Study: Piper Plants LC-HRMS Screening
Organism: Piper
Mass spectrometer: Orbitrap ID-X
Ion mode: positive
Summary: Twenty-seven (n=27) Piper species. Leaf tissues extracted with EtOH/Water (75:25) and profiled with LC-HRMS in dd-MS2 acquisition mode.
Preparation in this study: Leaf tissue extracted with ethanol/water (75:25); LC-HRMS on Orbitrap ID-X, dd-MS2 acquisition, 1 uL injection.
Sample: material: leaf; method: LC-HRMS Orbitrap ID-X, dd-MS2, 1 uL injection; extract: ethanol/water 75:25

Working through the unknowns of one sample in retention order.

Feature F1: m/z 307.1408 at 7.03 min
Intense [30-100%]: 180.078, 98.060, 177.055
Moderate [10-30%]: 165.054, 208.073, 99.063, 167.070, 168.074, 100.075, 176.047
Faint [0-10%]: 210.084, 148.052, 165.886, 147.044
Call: By mass alone: 100.075 C5H10NO+, 98.060 C5H8NO+. Formula candidates: C14H19N4O4+ 0.09. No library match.

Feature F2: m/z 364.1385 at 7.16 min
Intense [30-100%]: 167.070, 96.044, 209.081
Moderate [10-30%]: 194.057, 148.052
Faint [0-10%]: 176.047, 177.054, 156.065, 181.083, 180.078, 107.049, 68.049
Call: Formula candidates: C18H22NO7+ 0.87. Assuming C18H22NO7+: fragments: 209.081 C11H13O4+, 177.054 C10H9O3+, 167.070 C9H11O3+. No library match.

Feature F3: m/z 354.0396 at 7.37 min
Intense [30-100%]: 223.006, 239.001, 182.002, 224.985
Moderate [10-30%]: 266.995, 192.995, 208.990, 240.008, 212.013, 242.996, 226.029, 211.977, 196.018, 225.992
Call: Formula candidates: C13H12N3O7S+ 0.34. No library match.
